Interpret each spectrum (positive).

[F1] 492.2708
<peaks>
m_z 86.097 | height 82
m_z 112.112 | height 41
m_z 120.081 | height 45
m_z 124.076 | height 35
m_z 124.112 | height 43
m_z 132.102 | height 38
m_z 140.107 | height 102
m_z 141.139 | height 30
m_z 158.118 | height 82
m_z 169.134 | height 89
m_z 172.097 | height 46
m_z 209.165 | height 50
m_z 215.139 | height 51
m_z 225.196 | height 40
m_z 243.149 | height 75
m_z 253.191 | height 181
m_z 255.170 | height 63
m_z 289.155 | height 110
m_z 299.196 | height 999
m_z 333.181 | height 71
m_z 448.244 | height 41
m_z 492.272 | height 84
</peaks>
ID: Ion C25H38N3O7+, likely [M+H]+ of C25H37N3O7; structure open. Observed at 5.6 min.
Peaks: 492.272 precursor; 448.244 C23H34N3O6+; 333.181 C18H25N2O4+; 299.196 C15H27N2O4+; 289.155 C16H21N2O3+; 255.170 C13H23N2O3+; 253.191 C14H25N2O2+; 243.149 C15H19N2O+; 215.139 C10H19N2O3+; 209.165 C12H21N2O+; 172.097 C8H14NO3+; 169.134 C9H17N2O+; 158.118 C8H16NO2+; 140.107 C8H14NO+; 124.112 C8H14N+; 120.081 C8H10N+; 112.112 C7H14N+; 86.097 C5H12N+

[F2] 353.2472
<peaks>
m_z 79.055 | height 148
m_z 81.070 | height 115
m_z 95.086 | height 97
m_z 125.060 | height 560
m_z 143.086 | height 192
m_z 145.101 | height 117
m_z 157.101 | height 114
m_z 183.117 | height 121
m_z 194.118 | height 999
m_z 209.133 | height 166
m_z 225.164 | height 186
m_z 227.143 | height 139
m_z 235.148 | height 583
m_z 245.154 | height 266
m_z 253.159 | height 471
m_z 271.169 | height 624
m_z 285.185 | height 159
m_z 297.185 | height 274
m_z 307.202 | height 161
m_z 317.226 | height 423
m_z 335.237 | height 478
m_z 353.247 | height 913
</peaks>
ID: Composition C24H33O2+; not identified further. This scan alone may not settle the call. Observed at 5.5 min.
Peaks: 353.247 precursor; 335.237 C24H31O+; 317.226 C24H29+; 297.185 C20H25O2+; 285.185 C19H25O2+; 271.169 C18H23O2+; 253.159 C18H21O+; 245.154 C16H21O2+; 235.148 C18H19+; 227.143 C16H19O+; 225.164 C17H21+; 209.133 C16H17+; 183.117 C14H15+; 157.101 C12H13+; 145.101 C11H13+; 143.086 C11H11+; 125.060 C7H9O2+; 95.086 C7H11+; 81.070 C6H9+; 79.055 C6H7+

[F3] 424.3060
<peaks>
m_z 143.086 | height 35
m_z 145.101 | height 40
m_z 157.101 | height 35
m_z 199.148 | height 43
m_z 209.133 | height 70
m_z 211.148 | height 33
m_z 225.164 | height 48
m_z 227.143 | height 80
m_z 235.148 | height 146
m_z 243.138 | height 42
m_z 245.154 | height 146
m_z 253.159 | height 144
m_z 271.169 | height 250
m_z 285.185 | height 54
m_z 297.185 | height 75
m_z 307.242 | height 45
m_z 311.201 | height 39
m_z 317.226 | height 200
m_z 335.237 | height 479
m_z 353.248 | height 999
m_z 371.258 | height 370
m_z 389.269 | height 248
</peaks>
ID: Tentatively 7-Ketodeoxycholic acid, CC(CCC(=O)O)C1CCC2C3C(=O)CC4CC(O)CCC4(C)C3CC(O)C12C (C24H38O5, [M+NH4]+). Likely class: Steroids and steroid derivatives. Observed at 5.5 min.
Chance of each structure for C24H38O5 [M+NH4]+: 7-Ketodeoxycholic acid, CC(CCC(=O)O)C1CCC2C3C(=O)CC4CC(O)CCC4(C)C3CC(O)C12C, p=66%; not listed, p=34%
Peaks: 389.269 C24H37O4+; 371.258 C24H35O3+; 353.248 C24H33O2+; 335.237 C24H31O+; 307.242 C23H31+; 227.143 C16H19O+; 225.164 C17H21+; 209.133 C16H17+; 199.148 C15H19+

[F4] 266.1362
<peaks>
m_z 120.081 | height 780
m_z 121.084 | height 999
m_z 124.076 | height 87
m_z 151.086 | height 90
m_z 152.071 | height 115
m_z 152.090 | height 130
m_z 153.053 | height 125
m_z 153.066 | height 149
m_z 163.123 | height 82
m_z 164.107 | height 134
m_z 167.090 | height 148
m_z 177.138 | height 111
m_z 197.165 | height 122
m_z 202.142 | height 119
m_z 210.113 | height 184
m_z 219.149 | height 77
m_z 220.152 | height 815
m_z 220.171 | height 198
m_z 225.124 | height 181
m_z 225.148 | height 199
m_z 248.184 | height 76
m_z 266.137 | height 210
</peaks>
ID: Composition C12H21NNaO4+; not identified further. Another ion of the same compound would help confirm this. Observed at 5.8 min.

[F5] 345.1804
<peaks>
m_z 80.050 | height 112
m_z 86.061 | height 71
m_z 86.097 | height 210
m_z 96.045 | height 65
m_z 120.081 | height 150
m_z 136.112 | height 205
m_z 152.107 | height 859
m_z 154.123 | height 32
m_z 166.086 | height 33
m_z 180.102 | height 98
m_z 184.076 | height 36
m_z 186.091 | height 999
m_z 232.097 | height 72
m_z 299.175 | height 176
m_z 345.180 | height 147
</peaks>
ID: Ion C19H25N2O4+, likely [M+H]+ of C19H24N2O4; structure open. Likely class: Carboxylic acids and derivatives. Observed at 5.6 min.
Peaks: 345.180 precursor; 299.175 C18H23N2O2+; 232.097 C13H14NO3+; 186.091 C12H12NO+; 180.102 C10H14NO2+; 152.107 C9H14NO+; 136.112 C9H14N+; 120.081 C8H10N+; 96.045 C5H6NO+; 86.097 C5H12N+; 86.061 C4H8NO+; 80.050 C5H6N+

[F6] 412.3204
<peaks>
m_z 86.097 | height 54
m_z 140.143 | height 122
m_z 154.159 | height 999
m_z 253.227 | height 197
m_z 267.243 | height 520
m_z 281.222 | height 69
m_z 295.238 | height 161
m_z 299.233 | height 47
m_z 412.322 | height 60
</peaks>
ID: Small ions: 154.159 C10H20N+, 140.143 C9H18N+, 86.097 C5H12N+. No confident formula. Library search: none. Observed at 5.7 min.

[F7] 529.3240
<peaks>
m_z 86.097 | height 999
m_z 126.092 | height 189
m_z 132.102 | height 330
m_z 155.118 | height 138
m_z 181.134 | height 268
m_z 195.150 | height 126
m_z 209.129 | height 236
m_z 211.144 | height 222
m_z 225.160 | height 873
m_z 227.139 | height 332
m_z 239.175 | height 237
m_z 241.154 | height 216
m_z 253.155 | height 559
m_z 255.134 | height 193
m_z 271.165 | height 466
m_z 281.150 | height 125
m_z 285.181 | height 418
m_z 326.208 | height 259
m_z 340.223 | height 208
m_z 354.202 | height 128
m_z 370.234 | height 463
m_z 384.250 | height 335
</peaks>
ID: Small ions: 132.102 C6H14NO2+, 126.092 C7H12NO+, 86.097 C5H12N+. Tentative formulas, best first: C25H45N4O8+, score 0.09. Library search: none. Observed at 5.8 min.

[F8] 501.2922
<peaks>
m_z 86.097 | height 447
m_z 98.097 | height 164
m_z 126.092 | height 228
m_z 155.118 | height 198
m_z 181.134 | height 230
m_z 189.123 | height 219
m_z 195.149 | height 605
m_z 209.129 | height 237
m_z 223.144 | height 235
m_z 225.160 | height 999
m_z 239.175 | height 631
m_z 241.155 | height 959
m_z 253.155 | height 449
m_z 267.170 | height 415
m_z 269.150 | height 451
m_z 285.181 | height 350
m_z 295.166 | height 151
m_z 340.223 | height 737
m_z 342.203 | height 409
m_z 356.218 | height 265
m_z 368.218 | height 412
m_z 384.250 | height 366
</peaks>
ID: Small ions: 155.118 C8H15N2O+, 126.092 C7H12NO+, 98.097 C6H12N+, 86.097 C5H12N+. Tentative formulas, best first: C23H41N4O8+, score 0.19. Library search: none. Observed at 5.6 min.

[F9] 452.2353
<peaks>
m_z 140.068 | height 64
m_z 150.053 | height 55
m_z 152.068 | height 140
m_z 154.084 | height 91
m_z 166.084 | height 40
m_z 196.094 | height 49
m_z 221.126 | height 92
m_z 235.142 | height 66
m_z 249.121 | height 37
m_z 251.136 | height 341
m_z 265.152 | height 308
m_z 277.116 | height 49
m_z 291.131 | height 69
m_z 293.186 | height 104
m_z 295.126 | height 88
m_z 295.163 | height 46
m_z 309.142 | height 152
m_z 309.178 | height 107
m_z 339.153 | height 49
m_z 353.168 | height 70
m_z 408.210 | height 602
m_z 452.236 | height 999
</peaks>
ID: Best ion formula, uncertain: C20H35N3NaO7+. Another ion of the same compound would help confirm this. Observed at 5.7 min.
Peaks: 452.236 precursor; 408.210 C18H31N3NaO6+; 353.168 C15H26N2NaO6+; 339.153 C14H24N2NaO6+; 309.178 C14H26N2NaO4+; 309.142 C13H22N2NaO5+; 295.163 C13H24N2NaO4+; 295.126 C12H20N2NaO5+; 293.186 C16H25N2O3+; 291.131 C13H20N2NaO4+; 277.116 C12H18N2NaO4+; 265.152 C12H22N2NaO3+; 251.136 C11H20N2NaO3+; 249.121 C11H18N2NaO3+; 235.142 C11H20N2NaO2+; 221.126 C10H18N2NaO2+; 196.094 C8H15NNaO3+; 166.084 C7H13NNaO2+; 154.084 C6H13NNaO2+; 152.068 C6H11NNaO2+; 150.053 C6H9NNaO2+; 140.068 C5H11NNaO2+

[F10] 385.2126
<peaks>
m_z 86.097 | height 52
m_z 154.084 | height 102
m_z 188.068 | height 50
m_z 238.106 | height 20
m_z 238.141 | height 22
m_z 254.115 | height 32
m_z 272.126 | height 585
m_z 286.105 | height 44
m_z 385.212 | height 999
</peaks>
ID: Best ion formula, uncertain: C22H29N2O4+. Observed at 5.7 min.

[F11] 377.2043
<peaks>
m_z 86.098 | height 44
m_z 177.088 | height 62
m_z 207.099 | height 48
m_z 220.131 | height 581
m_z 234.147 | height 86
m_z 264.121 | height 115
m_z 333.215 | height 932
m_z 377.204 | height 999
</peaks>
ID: Best ion formula, uncertain: C18H30N2NaO5+. Observed at 5.7 min.
Peaks: 377.204 precursor; 333.215 C17H30N2NaO3+; 264.121 C12H19NNaO4+; 234.147 C12H21NNaO2+; 220.131 C11H19NNaO2+

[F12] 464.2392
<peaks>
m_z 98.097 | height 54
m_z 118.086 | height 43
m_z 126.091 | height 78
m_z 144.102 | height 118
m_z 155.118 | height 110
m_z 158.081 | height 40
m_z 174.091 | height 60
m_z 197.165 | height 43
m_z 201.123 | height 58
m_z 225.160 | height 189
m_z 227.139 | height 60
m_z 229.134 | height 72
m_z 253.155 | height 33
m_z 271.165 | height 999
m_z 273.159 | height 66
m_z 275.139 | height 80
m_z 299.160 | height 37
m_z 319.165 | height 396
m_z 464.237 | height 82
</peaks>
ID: Ion C23H34N3O7+, likely [M+H]+ of C23H33N3O7; structure open. Observed at 5.8 min.
Peaks: 464.237 precursor; 319.165 C17H23N2O4+; 275.139 C15H19N2O3+; 273.159 C16H21N2O2+; 271.165 C13H23N2O4+; 229.134 C14H17N2O+; 227.139 C11H19N2O3+; 225.160 C12H21N2O2+; 201.123 C9H17N2O3+; 197.165 C11H21N2O+; 174.091 C11H12NO+; 158.081 C7H12NO3+; 155.118 C8H15N2O+; 144.102 C7H14NO2+; 126.091 C7H12NO+; 118.086 C5H12NO2+; 98.097 C6H12N+

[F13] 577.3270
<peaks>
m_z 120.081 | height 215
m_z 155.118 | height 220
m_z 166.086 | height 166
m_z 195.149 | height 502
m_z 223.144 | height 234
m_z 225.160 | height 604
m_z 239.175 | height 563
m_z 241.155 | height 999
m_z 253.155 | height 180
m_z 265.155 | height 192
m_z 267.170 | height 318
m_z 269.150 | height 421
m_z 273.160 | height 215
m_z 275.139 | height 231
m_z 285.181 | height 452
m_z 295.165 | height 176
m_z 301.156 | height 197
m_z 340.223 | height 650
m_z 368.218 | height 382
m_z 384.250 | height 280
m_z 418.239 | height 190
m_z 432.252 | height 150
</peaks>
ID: Small ions: 155.118 C8H15N2O+, 120.081 C8H10N+. Tentative formulas, best first: C34H45N2O6+, score 0.23. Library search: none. Observed at 5.6 min.

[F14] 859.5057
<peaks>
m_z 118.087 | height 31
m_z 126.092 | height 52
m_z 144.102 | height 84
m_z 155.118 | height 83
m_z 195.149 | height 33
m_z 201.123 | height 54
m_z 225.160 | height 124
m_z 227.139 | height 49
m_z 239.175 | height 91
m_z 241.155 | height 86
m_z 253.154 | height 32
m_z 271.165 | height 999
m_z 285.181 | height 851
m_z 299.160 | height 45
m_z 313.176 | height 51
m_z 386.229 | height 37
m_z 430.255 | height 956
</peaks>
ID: The ion at 430.255 would be the monomer if this is a proton-bound dimer. Small ions: 155.118 C8H15N2O+, 144.102 C7H14NO2+, 126.092 C7H12NO+. No confident formula. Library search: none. Observed at 5.8 min.

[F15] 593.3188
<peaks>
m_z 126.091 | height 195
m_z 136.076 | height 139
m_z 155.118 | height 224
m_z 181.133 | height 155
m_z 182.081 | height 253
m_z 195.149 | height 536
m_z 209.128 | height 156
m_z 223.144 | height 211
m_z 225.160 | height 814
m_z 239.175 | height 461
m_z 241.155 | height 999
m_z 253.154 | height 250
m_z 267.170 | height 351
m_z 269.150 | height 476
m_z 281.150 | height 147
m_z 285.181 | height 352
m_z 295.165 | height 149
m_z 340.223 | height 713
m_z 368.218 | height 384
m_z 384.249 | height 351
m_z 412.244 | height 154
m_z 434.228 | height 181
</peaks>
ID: Small ions: 155.118 C8H15N2O+, 136.076 C8H10NO+, 126.091 C7H12NO+. Tentative formulas, best first: C29H45N4O9+, score 0.09. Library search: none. Observed at 5.8 min.

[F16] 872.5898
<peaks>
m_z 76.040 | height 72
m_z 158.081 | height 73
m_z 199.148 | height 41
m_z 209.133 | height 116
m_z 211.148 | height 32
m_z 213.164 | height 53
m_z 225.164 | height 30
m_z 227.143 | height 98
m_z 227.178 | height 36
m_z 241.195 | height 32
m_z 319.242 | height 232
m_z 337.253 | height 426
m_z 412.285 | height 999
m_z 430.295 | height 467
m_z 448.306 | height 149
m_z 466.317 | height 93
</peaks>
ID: Small ions: 158.081 C7H12NO3+, 76.040 C2H6NO2+. No confident formula. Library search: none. Observed at 5.6 min.

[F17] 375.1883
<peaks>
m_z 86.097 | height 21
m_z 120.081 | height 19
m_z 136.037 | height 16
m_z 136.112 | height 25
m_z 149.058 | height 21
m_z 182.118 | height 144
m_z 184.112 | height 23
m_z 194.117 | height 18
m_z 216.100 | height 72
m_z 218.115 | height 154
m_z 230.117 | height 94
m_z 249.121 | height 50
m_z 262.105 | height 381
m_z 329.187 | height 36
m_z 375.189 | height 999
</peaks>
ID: Ion C18H28N2NaO5+, likely [M+Na]+ of C18H28N2O5; structure open. Likely class: Carboxylic acids and derivatives. Another ion of the same compound would help confirm this. Observed at 5.6 min.
Peaks: 375.189 precursor; 262.105 C12H17NNaO4+; 249.121 C11H18N2NaO3+; 230.117 C14H16NO2+; 218.115 C11H17NNaO2+; 216.100 C11H15NNaO2+; 194.117 C11H16NO2+; 184.112 C13H14N+; 182.118 C10H16NO2+; 149.058 C7H10NaO2+; 136.112 C9H14N+; 136.037 C5H7NNaO2+; 120.081 C8H10N+; 86.097 C5H12N+

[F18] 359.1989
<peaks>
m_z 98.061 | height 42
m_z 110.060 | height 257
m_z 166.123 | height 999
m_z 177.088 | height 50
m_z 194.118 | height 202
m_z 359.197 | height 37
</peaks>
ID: Small ions: 166.123 C10H16NO+, 110.060 C6H8NO+. No confident formula. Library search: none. Observed at 5.5 min.

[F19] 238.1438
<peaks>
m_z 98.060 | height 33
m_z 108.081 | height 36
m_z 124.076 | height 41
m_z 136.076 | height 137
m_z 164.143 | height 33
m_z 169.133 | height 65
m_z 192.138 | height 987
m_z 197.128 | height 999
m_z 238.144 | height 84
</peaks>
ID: Composition C13H20NO3+; not identified further. Possibly formed in the source. Observed at 5.7 min.
Peaks: 238.144 precursor; 192.138 C12H18NO+; 136.076 C8H10NO+; 124.076 C7H10NO+

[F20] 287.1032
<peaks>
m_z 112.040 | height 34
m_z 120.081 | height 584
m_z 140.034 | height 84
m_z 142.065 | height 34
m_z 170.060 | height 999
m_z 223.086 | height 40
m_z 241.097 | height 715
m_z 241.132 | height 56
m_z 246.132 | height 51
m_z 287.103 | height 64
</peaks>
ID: Tentatively O=C(NC(Cc1ccccc1)C(=O)O)c1ncccc1O (C15H14N2O4, [M+H]+). Likely class: Carboxylic acids and derivatives. Observed at 5.7 min.
Chance of each structure for C15H14N2O4 [M+H]+: O=C(NC(Cc1ccccc1)C(=O)O)c1ncccc1O, p=53%; O=C(NC(Cc1ccccc1)C(=O)O)c1ccc[nH]c1=O, p=3%; not listed, p=44%
Peaks: 287.103 precursor; 241.097 C14H13N2O2+; 170.060 C11H8NO+; 140.034 C6H6NO3+; 120.081 C8H10N+

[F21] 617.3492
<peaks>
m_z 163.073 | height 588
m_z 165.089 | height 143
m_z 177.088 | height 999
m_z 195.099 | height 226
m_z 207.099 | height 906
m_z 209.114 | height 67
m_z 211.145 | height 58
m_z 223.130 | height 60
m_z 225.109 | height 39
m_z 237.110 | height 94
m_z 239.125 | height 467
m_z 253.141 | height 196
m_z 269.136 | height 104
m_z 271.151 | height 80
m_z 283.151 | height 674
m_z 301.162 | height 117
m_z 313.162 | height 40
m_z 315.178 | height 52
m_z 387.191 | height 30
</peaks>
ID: Best ion formula, uncertain: C23H45N12O8+. Observed at 5.6 min.
Chance of each structure for C23H44N12O8 [M+H]+: COCN(COC)c1nc(NCNc2nc(N(COC)COC)nc(N(COC)COC)n2)nc(N(COC)COC)n1, p=21%; not listed, p=79%
Peaks: 269.136 C10H17N6O3+; 253.141 C10H17N6O2+; 239.125 C9H15N6O2+; 237.110 C9H13N6O2+; 223.130 C9H15N6O+; 211.145 C11H19N2O2+; 207.099 C8H11N6O+; 195.099 C7H11N6O+; 177.088 C7H9N6+; 165.089 C6H9N6+; 163.073 C6H7N6+

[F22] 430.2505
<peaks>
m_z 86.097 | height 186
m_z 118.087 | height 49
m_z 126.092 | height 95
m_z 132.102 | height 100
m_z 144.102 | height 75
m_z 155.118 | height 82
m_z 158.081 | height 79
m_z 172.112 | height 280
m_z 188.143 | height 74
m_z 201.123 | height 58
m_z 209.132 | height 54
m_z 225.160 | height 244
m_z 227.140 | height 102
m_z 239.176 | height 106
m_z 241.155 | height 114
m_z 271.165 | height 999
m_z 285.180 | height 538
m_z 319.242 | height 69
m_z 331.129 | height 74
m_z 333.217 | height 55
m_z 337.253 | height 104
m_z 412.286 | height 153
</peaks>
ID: Small ions: 172.112 C12H14N+, 158.081 C7H12NO3+, 155.118 C8H15N2O+, 144.102 C7H14NO2+, 132.102 C6H14NO2+, 126.092 C7H12NO+, 86.097 C5H12N+. No confident formula. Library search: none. Observed at 5.6 min.

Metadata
Mass spectrometer: Q Exactive
Preparation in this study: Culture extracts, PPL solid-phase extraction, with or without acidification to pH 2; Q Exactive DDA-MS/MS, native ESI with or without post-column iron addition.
Extract: PPL SPE, not acidified
Run type: medium control
Medium: iron-free medium
Project: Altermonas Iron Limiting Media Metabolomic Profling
